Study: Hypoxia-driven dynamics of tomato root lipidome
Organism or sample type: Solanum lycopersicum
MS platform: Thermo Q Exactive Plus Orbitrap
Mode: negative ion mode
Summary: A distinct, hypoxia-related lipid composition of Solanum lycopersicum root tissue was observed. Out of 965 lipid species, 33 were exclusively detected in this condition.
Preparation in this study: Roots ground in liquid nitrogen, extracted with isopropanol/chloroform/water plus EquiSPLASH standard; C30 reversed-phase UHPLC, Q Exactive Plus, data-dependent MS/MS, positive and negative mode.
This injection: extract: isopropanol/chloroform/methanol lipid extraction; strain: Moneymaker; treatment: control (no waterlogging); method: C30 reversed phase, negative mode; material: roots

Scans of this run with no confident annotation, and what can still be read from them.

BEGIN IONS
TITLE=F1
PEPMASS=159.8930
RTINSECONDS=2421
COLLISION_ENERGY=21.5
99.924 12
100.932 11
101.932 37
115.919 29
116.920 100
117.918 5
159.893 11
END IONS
Likely inorganic or metal-containing ion. Confidence 0.80. The spectrum may be mixed.

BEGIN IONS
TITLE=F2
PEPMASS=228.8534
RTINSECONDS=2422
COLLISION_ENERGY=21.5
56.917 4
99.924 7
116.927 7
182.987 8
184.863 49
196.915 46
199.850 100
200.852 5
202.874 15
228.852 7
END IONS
Likely inorganic or metal-containing ion. Confidence 0.80. The spectrum may be mixed.

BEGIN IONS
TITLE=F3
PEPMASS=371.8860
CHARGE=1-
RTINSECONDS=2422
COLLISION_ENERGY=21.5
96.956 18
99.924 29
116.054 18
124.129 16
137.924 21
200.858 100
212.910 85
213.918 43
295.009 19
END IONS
Likely inorganic or metal-containing ion. A better scan would help confirm this. Confidence 0.78.

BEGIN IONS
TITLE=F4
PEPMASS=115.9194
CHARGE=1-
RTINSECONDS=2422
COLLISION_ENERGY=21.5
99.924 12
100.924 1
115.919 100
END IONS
Likely inorganic or metal-containing ion. A better scan would help confirm this. Confidence 0.78.

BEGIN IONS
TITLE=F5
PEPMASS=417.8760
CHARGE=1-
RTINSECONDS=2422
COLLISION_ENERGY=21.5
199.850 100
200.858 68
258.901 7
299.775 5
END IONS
Likely inorganic or metal-containing ion. Confidence 0.80.

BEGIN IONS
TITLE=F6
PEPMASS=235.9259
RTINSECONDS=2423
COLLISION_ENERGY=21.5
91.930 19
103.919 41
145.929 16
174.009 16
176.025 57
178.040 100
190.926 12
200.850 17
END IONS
Likely inorganic or metal-containing ion. A better scan would help confirm this. Confidence 0.78.

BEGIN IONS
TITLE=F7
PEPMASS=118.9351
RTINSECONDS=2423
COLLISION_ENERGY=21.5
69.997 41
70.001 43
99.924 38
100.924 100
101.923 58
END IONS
Likely inorganic or metal-containing ion. Confidence 0.80. The spectrum may be mixed.

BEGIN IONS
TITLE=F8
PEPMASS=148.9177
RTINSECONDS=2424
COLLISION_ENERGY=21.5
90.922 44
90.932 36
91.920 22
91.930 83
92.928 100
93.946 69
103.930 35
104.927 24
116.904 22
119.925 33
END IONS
Likely inorganic or metal-containing ion. Confidence 0.80.

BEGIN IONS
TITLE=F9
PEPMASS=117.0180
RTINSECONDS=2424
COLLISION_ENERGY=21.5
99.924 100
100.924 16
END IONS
Likely inorganic or metal-containing ion. A better scan would help confirm this. Confidence 0.78. The spectrum may be mixed.

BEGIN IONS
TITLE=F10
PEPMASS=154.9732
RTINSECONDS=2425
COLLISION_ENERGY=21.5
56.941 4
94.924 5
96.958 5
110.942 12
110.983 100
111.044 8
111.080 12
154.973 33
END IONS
Likely inorganic or metal-containing ion. Confidence 0.80.

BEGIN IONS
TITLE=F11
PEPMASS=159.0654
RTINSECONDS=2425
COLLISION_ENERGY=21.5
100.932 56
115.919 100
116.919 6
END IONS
Likely inorganic or metal-containing ion. Confidence 0.80. The spectrum may be mixed.

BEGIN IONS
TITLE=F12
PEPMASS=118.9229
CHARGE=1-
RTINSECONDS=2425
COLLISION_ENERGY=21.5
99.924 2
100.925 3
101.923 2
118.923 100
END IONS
Likely inorganic or metal-containing ion. Confidence 0.80.

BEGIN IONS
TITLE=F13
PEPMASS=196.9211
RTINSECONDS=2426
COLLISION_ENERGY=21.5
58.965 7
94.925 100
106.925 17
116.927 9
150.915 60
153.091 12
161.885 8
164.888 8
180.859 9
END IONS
Likely inorganic or metal-containing ion. A better scan would help confirm this. Confidence 0.78.

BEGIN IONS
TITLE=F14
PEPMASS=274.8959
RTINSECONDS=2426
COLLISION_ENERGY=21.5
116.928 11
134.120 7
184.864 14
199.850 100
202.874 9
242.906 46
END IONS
Likely inorganic or metal-containing ion. Confidence 0.80.

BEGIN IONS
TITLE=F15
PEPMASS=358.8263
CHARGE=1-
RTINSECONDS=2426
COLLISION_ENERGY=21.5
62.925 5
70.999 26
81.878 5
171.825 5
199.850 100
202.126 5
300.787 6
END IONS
Likely inorganic or metal-containing ion. Confidence 0.65.
